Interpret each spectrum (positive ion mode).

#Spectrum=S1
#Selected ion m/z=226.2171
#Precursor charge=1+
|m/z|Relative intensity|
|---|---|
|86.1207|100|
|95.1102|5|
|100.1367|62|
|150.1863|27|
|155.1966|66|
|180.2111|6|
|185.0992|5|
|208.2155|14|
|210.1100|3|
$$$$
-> Tentative composition C14H28NO+. A better scan would help confirm this. Much of the strong signal is not assigned to this ion. Retention time: 29.8 min.

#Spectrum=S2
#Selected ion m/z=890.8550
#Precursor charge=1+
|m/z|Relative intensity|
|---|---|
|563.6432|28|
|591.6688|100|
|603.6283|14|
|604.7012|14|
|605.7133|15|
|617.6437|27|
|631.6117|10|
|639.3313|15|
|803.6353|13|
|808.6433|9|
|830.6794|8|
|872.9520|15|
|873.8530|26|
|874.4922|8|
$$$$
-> Tentative composition C57H112NO5+. A better scan would help confirm this. Retention time: 29.4 min.

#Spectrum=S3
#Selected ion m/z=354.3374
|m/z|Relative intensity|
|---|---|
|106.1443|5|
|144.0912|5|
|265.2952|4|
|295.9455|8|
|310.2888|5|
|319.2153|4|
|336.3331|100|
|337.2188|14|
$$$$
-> Tentative composition C22H44NO2+. Much of the strong signal is not assigned to this ion. Retention time: 29.8 min.

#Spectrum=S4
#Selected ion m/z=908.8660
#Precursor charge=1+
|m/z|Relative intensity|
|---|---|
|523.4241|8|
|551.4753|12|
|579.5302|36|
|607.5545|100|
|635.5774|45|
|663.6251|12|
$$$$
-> Composition C57H114NO6+; not identified further. Retention time: 29.6 min.

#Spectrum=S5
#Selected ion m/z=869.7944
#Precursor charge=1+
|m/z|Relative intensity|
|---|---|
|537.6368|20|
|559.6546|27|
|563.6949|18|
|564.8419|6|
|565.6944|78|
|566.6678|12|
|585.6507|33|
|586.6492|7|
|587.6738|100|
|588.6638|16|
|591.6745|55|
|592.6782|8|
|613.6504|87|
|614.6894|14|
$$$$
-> Tentative composition C55H106NaO5+. Another ion of the same compound would help confirm this. Retention time: 29.4 min.

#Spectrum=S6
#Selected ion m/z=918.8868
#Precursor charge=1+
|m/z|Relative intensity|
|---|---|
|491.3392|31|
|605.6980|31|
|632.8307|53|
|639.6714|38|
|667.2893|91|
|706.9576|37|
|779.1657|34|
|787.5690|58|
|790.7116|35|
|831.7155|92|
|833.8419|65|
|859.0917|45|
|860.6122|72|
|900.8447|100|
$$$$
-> Tentative composition C59H116NO5+. Retention time: 29.9 min.

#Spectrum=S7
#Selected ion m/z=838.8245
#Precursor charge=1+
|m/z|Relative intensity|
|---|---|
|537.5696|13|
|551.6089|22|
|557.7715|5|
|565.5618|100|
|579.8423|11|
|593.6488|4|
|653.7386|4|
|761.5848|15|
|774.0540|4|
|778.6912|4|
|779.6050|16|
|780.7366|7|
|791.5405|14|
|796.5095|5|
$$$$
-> Tentative composition C53H108NO5+. A better scan would help confirm this. Retention time: 29.5 min.

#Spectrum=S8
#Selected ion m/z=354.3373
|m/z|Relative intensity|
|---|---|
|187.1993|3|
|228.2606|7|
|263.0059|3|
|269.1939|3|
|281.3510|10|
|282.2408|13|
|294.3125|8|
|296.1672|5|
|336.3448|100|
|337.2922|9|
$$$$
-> Tentative composition C22H44NO2+. Much of the strong signal is not assigned to this ion. Retention time: 29.3 min.

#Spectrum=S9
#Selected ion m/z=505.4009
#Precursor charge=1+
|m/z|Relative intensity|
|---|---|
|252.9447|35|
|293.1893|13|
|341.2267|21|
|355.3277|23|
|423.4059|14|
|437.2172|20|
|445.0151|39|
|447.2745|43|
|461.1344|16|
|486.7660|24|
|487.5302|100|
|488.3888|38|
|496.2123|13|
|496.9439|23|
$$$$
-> Tentative composition C30H53N2O4+. A better scan would help confirm this. Much of the strong signal is not assigned to this ion. Retention time: 29.7 min.

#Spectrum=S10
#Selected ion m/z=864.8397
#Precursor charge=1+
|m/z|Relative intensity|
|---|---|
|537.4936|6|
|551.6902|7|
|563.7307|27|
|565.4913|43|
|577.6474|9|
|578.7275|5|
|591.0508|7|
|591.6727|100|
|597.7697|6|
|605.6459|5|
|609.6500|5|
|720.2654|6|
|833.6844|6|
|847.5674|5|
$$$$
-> Tentative composition C55H110NO5+. A better scan would help confirm this. Retention time: 29.4 min.

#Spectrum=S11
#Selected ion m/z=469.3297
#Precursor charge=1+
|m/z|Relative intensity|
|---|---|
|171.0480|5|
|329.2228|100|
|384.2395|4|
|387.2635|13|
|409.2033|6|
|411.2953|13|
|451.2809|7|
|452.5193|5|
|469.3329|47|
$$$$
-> Tentative composition C28H46NaO4+. A better scan would help confirm this. Much of the strong signal is not assigned to this ion. Retention time: 29.6 min.

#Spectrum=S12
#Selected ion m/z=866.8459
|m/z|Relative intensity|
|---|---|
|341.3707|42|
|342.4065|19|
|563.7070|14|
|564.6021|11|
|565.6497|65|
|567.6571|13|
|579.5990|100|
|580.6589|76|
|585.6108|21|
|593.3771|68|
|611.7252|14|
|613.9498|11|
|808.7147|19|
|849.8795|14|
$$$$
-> Tentative composition C55H110NO5+. The selected precursor is its M+2 isotope peak. Retention time: 29.5 min.

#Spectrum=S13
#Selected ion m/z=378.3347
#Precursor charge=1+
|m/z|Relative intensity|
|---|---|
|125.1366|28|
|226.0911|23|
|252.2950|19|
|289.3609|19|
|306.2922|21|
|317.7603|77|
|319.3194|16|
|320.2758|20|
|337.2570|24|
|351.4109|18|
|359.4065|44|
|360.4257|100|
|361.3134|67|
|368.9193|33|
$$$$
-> Composition C22H45NNaO2+; not identified further. Another ion of the same compound would help confirm this. Much of the strong signal is not assigned to this ion. Retention time: 29.3 min.

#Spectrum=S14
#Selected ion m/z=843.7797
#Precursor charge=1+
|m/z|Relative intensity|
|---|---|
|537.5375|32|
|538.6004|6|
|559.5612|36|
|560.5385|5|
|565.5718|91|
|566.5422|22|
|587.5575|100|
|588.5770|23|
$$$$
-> Tentative composition C53H104NaO5+. Another ion of the same compound would help confirm this. Retention time: 29.5 min.

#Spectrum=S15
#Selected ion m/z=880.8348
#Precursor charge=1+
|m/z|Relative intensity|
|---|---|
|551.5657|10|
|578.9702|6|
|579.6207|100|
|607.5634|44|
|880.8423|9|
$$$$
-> Tentative composition C55H110NO6+. Retention time: 29.4 min.

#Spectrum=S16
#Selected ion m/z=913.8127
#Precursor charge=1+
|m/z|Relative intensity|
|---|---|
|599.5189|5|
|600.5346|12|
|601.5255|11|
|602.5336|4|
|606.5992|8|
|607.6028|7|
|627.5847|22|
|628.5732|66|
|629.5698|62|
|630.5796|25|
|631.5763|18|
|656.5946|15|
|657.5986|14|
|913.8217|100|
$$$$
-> Tentative composition C57H108NaO6+. The selected precursor is its M+2 isotope peak. Retention time: 29.2 min.

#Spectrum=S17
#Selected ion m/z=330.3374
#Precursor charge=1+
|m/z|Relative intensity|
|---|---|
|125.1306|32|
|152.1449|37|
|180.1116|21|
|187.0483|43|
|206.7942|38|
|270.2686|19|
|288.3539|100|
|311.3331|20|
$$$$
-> Tentative composition C20H44NO2+. Much of the strong signal is not assigned to this ion. Retention time: 29.6 min.

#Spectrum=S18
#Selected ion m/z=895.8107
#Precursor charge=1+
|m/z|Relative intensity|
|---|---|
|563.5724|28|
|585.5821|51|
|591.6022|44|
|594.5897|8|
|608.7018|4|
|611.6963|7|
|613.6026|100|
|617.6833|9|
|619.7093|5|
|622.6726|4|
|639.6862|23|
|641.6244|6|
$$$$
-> Tentative composition C57H108NaO5+. Another ion of the same compound would help confirm this. Retention time: 29.4 min.

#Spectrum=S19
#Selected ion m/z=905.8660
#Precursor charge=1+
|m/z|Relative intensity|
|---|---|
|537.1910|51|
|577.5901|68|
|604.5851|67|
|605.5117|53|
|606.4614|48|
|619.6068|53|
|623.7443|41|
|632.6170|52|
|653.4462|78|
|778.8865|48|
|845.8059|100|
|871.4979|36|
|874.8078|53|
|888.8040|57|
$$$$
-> Tentative composition C57H113N2O5+. Another ion of the same compound would help confirm this. Retention time: 29.5 min.

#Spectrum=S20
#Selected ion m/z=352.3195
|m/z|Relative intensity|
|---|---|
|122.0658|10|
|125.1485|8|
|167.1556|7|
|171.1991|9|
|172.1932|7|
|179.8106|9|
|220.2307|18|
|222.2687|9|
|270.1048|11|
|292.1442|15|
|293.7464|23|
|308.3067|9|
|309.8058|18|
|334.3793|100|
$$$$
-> Tentative composition C20H43NNaO2+. Another ion of the same compound would help confirm this. Much of the strong signal is not assigned to this ion. Retention time: 29.9 min.

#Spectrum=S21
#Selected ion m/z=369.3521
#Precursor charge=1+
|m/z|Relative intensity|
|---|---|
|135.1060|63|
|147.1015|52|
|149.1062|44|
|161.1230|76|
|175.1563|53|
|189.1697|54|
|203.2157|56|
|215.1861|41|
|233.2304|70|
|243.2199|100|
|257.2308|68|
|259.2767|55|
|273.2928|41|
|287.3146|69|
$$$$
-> Composition C27H45+; not identified further. A better scan would help confirm this. Much of the strong signal is not assigned to this ion. Retention time: 29.7 min.

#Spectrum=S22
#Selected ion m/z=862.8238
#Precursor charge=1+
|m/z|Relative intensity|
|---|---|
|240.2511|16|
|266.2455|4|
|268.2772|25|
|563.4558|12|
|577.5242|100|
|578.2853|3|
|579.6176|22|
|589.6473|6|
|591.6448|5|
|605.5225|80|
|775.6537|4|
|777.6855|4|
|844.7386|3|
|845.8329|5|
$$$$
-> Tentative composition C55H108NO5+. Retention time: 29.3 min.

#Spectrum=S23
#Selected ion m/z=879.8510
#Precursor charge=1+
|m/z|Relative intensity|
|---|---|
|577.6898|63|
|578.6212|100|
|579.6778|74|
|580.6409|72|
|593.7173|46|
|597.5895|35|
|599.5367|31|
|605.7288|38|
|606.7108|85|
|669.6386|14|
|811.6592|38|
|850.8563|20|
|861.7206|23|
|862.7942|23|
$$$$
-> Tentative composition C55H111N2O5+. Another ion of the same compound would help confirm this. Retention time: 29.5 min.

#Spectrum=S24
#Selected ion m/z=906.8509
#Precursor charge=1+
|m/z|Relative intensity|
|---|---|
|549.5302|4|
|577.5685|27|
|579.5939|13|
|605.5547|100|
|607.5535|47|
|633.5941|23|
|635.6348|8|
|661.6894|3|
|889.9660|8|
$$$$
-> Composition C57H112NO6+; not identified further. Retention time: 29.2 min.

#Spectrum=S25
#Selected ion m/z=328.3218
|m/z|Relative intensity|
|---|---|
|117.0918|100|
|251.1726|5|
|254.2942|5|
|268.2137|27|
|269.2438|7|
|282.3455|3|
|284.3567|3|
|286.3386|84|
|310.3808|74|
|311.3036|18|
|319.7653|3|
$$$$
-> Composition C20H42NO2+; not identified further. Much of the strong signal is not assigned to this ion. Retention time: 29.7 min.

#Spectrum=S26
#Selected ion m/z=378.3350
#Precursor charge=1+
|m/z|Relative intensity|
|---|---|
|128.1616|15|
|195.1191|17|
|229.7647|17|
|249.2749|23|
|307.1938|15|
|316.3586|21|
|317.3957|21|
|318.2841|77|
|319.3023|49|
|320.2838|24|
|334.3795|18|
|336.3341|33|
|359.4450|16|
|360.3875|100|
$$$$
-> Composition C22H45NNaO2+; not identified further. Another ion of the same compound would help confirm this. Much of the strong signal is not assigned to this ion. Retention time: 29.8 min.

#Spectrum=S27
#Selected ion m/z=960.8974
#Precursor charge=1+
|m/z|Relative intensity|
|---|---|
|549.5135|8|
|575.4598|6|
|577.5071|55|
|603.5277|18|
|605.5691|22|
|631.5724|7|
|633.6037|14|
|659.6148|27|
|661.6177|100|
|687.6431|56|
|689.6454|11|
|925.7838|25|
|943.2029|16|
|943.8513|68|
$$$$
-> Composition C61H118NO6+; not identified further. Retention time: 29.5 min.

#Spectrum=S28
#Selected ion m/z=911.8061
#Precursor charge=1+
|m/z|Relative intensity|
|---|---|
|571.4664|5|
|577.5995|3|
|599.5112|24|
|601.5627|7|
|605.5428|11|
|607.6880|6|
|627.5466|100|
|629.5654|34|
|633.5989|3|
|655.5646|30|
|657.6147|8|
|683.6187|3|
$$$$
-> Tentative composition C57H108NaO6+. A better scan would help confirm this. Retention time: 29.3 min.

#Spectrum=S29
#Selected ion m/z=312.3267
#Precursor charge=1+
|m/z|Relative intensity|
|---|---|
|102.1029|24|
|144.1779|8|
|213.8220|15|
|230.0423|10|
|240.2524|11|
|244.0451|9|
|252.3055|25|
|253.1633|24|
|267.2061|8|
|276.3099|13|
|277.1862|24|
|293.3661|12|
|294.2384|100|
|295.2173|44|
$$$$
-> Composition C20H42NO+; not identified further. A better scan would help confirm this. Much of the strong signal is not assigned to this ion. Retention time: 29.8 min.

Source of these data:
Sample origin: Homo sapiens
MS platform: LTQ Orbitrap Velos
Study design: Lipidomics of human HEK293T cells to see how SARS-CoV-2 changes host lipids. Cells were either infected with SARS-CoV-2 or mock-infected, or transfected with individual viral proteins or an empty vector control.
Treatment: viral protein ORF3a plasmid
Material: cells
Strain: HEK293T
Time: 48 h
Study: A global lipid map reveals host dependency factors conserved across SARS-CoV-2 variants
